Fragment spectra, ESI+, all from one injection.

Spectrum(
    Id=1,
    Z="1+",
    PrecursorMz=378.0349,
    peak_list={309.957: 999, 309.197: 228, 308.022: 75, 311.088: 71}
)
Likely inorganic or metal-containing ion. This scan alone may not settle the call. Elutes at 2148 s. Energy setting: 35.

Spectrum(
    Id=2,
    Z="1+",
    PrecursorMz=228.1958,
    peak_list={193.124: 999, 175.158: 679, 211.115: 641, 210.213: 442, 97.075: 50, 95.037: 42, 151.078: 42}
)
Best ion formula, uncertain: C13H26NO2+. This scan alone may not settle the call. Much of the strong signal is not assigned to this ion. Elutes at 2144 s. Energy setting: 35.

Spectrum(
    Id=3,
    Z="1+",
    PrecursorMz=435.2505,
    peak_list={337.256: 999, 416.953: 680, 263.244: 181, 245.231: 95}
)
Best ion formula, uncertain: C21H40O7P+. This scan alone may not settle the call. Elutes at 2141 s. Energy setting: 35.

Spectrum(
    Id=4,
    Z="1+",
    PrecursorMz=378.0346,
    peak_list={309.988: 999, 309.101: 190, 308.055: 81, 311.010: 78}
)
Likely inorganic or metal-containing ion. This scan alone may not settle the call. Elutes at 2145 s. Energy setting: 35.

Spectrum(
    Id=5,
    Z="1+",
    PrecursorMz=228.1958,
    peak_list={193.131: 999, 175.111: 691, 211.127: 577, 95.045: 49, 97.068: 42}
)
Best ion formula, uncertain: C13H26NO2+. This scan alone may not settle the call. Much of the strong signal is not assigned to this ion. Elutes at 2142 s. Energy setting: 35.

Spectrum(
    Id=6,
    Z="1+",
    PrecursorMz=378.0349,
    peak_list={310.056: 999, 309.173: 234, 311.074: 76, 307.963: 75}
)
Likely inorganic or metal-containing ion. This scan alone may not settle the call. Elutes at 2141 s. Energy setting: 35.

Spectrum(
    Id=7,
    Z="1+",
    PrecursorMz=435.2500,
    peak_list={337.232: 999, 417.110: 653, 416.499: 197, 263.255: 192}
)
Best ion formula, uncertain: C21H40O7P+. This scan alone may not settle the call. Much of the strong signal is not assigned to this ion. Elutes at 2153 s. Energy setting: 35.

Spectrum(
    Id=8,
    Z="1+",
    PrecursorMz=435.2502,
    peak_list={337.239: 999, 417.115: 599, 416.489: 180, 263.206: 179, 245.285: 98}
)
A weak lead: LPA 18:2, C21H39O7P, [M+H]+. This scan alone may not settle the call. Elutes at 2145 s. Energy setting: 35.
Peak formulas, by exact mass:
337.239 C20H33O4+ (CH7O3P lost)

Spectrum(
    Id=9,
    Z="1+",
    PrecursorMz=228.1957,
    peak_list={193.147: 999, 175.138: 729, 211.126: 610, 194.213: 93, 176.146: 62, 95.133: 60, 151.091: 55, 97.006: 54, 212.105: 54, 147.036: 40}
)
Best ion formula, uncertain: C13H26NO2+. This scan alone may not settle the call. Much of the strong signal is not assigned to this ion. Elutes at 2140 s. Energy setting: 35.

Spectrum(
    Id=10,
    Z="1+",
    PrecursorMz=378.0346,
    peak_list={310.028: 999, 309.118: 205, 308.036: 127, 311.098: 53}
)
Likely inorganic or metal-containing ion. This scan alone may not settle the call. Elutes at 2156 s. Energy setting: 35.

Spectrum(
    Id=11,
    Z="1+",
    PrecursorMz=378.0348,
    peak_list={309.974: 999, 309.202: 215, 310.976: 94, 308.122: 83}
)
Likely inorganic or metal-containing ion. This scan alone may not settle the call. Elutes at 2139 s. Energy setting: 35.

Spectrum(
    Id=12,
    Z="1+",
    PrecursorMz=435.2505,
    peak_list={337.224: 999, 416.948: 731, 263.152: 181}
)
Best ion formula, uncertain: C21H40O7P+. This scan alone may not settle the call. Elutes at 2149 s. Energy setting: 35.

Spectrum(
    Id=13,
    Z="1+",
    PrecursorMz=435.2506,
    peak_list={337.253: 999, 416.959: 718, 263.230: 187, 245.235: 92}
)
A weak lead: LPA 18:2, C21H39O7P, [M+H]+. This scan alone may not settle the call. Elutes at 2143 s. Energy setting: 35.
Peak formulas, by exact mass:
337.253 C17H38O4P+ (C4H2O3 lost)

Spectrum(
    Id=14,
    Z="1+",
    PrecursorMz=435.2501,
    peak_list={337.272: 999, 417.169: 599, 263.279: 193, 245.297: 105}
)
A weak lead: LPA 18:2, C21H39O7P, [M+H]+. Elutes at 2155 s. Energy setting: 35.
Peak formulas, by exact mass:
337.272 C21H37O3+ (H3PO4 lost)

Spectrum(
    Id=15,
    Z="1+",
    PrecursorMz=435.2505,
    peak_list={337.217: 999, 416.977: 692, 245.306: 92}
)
Best ion formula, uncertain: C21H40O7P+. This scan alone may not settle the call. Much of the strong signal is not assigned to this ion. Elutes at 2147 s. Energy setting: 35.

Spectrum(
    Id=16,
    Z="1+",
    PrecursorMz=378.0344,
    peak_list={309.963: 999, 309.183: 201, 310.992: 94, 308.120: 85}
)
Likely inorganic or metal-containing ion. This scan alone may not settle the call. Elutes at 2152 s. Energy setting: 35.

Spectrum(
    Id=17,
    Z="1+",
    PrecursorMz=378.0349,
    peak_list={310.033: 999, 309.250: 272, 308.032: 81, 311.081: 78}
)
Likely inorganic or metal-containing ion. This scan alone may not settle the call. Elutes at 2146 s. Energy setting: 35.

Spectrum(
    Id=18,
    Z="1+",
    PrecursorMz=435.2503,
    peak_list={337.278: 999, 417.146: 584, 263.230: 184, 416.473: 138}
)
Best ion formula, uncertain: C21H40O7P+. This scan alone may not settle the call. Much of the strong signal is not assigned to this ion. Elutes at 2151 s. Energy setting: 35.

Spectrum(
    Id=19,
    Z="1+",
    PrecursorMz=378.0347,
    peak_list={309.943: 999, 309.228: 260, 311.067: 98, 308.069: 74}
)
Likely inorganic or metal-containing ion. This scan alone may not settle the call. Elutes at 2150 s. Energy setting: 35.

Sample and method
Listed for the study as a whole: Jatropha curcas, blank sample
Mass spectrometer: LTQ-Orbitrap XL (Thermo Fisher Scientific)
This injection: tissue: fruit; organism: Jatropha curcas; dev stage: stage 2
Title: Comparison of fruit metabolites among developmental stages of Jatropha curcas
